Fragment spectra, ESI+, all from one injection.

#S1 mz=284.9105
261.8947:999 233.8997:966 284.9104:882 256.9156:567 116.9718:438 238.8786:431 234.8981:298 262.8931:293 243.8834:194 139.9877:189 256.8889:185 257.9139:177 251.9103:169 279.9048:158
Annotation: Likely inorganic or metal-containing ion. Confidence 0.80. tR 12.1 min.

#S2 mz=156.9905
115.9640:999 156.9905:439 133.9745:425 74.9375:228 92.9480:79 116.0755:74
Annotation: Likely inorganic or metal-containing ion. Confidence 0.80. tR 12.1 min.

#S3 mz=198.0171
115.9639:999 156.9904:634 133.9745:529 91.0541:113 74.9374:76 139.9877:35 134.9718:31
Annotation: Likely inorganic or metal-containing ion. This scan alone may not settle the call. Confidence 0.78. tR 12.1 min.

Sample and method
Instrument: Q Exactive
Method: C18 positive ESI Q Exactive Plus
Run type: blank
Study: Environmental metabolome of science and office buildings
Tags: built environment
